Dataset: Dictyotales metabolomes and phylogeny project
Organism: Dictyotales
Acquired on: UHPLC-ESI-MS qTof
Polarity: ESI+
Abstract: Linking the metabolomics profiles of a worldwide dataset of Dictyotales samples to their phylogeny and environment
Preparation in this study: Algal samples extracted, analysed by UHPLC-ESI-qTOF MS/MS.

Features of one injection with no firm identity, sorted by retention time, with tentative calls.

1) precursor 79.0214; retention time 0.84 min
strong (>30%): 44.979 [CHS+ (CH6O lost)] 46.994 [CH3S+ (CH4O lost)] 63.998
medium (5-30%): 45.987 47.999 61.004 62.989 [CH3OS+ (CH4 lost)] 64.473 79.021 [C2H7OS+ (precursor)]
weak (<5%): 67.044
-> Ion formula C2H7OS+; adduct and structure open. Class: Sulfoxides. Confidence 0.93.

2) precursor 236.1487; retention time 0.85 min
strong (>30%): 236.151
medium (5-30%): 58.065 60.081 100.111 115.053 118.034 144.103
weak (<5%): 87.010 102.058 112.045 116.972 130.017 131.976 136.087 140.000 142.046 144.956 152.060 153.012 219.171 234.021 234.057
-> Ion formula C10H22NO5+; adduct and structure open. A better scan would help confirm this.

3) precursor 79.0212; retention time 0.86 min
strong (>30%): 46.996 [CH3S+ (CH4O lost)] 63.998 79.020 [C2H7OS+ (precursor)]
medium (5-30%): 44.979 [CHS+ (CH6O lost)] 47.544 61.002 61.012 62.014 62.990 [CH3OS+ (CH4 lost)] 64.975 65.993 73.852
-> Ion formula C2H7OS+; adduct and structure open. Class: Sulfoxides. Confidence 0.93.

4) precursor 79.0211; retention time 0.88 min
strong (>30%): 46.995 [CH3S+ (CH4O lost)] 62.990 [CH3OS+ (CH4 lost)] 63.998 79.020
medium (5-30%): 49.064 62.340
weak (<5%): 67.295
-> Best ion formula, uncertain: C2H7OS+. Confidence 0.78.

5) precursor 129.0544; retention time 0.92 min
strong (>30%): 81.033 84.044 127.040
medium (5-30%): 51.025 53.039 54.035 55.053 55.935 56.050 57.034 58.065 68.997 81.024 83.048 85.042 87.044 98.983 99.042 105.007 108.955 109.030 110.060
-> Ion formula C6H9O3+; adduct and structure open.

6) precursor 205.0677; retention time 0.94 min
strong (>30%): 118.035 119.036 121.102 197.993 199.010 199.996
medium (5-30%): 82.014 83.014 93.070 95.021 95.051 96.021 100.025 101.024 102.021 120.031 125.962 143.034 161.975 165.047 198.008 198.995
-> Best ion formula, uncertain: C6H14NaO6+. A better scan would help confirm this. Much of the strong signal is not assigned to this ion.

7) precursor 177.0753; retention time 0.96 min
strong (>30%): 85.029 [C4H5O2+ (C3H8O3 lost)]
medium (5-30%): 45.034 [C2H5O+ (C5H8O4 lost)] 55.019 [C3H3O+ (C4H10O4 lost)] 57.034 [C3H5O+ (C4H8O4 lost)] 60.044 60.082 69.032 75.044 [C3H7O2+ (C4H6O3 lost)] 86.033 87.045 91.056 97.014 [CH5O5+ (C6H8 lost)] 98.060 99.050 103.039 [C4H7O3+ (C3H6O2 lost)] 103.057 107.031 110.070 116.074 121.062 134.099 154.051
-> Ion formula C7H13O5+; adduct and structure open. Confidence 1.00.
Possible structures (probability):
- Methyl beta-galactoside, COC1OC(CO)C(O)C(O)C1O as [M+H-H2O]+ (0.26)
- 5-hydroxy-2,6-dimethoxyoxan-3-one, COC1OC(OC)C(O)CC1=O as [M+H]+ (0.03)
- not listed (0.71)

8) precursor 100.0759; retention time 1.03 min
strong (>30%): 100.076 [C5H10NO+ (precursor)]
medium (5-30%): 55.054 [C4H7+ (CH3NO lost)] 56.050 [C3H6N+ (C2H4O lost)] 58.066 [C3H8N+ (C2H2O lost)] 82.064 [C5H8N+ (H2O lost)]
weak (<5%): 53.037 55.017 56.026 56.965 57.057 57.070 [C4H9+ (HNCO lost)] 59.037 69.992 78.997 85.028 87.003 88.023 94.943 96.031 98.060
-> Ion formula C5H10NO+; adduct and structure open. Confidence 0.99.
Possible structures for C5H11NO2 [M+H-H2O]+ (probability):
- 5-aminopentanoate, NCCCCC(=O)O (0.30)
- not listed (0.70)

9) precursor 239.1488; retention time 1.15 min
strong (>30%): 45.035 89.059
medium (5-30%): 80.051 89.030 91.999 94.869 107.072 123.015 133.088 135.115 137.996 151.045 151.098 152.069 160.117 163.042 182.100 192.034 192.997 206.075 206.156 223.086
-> Best ion formula, uncertain: C10H23O6+.

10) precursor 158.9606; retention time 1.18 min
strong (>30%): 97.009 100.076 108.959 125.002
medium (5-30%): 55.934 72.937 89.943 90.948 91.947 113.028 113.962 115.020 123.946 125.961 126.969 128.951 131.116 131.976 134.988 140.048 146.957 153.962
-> Reads as inorganic or metal-containing ion. A better scan would help confirm this. Confidence 0.78.

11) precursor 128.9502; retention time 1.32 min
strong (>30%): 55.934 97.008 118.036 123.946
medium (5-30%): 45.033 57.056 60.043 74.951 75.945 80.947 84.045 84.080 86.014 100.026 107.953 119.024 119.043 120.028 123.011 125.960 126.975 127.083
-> Neutral losses: CH4S to 80.947. Formula: undetermined. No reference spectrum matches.

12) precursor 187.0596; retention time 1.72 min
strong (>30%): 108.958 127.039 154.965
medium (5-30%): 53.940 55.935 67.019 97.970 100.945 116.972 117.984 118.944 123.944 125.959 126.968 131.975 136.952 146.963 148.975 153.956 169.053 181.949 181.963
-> Best ion formula, uncertain: C8H11O5+. Much of the strong signal is not assigned to this ion.

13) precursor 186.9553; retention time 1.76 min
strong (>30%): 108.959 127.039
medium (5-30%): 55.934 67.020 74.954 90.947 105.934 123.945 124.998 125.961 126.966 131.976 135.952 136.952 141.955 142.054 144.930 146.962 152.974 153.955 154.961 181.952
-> Reads as inorganic or metal-containing ion. Confidence 0.65.

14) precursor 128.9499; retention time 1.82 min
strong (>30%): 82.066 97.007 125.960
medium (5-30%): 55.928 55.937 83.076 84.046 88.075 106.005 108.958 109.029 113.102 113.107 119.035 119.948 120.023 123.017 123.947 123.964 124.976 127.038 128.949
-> Best ion formula, uncertain: C2H3Cl2O2+. A better scan would help confirm this. Much of the strong signal is not assigned to this ion.

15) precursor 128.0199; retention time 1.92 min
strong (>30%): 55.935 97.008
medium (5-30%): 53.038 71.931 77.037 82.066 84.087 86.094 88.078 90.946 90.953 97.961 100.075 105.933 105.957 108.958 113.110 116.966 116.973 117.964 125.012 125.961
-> Formula: undetermined. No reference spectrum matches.

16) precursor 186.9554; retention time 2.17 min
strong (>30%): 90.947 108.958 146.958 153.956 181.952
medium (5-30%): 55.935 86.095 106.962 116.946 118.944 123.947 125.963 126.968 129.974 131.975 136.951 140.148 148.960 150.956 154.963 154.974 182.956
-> Reads as inorganic or metal-containing ion. Confidence 0.65.

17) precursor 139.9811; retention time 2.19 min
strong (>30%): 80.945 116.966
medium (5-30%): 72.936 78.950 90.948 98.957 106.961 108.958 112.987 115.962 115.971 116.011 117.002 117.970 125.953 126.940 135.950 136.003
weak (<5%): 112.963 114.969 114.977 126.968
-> Reads as inorganic or metal-containing ion. Confidence 0.65.

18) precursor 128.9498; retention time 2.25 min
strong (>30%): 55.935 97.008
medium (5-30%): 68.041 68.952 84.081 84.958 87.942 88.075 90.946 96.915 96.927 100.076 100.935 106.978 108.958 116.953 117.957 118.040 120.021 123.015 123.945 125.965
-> Formula: undetermined. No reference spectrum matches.

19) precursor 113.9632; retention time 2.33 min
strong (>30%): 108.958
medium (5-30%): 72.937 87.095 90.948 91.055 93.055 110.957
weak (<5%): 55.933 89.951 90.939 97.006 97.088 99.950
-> Reads as inorganic or metal-containing ion. Confidence 0.80.

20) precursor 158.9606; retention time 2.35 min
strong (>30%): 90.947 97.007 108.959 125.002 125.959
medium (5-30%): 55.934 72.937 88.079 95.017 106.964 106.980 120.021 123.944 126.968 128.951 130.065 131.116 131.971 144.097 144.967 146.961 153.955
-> Reads as inorganic or metal-containing ion. Confidence 0.80.

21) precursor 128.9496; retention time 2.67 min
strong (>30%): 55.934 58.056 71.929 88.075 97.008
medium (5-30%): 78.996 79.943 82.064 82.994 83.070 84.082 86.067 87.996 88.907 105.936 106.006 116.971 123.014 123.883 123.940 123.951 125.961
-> Formula: undetermined. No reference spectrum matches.

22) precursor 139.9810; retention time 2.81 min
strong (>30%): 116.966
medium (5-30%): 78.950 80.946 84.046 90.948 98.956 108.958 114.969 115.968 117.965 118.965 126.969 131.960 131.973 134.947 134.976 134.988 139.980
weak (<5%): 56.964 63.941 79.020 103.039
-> Reads as inorganic or metal-containing ion. Confidence 0.65.
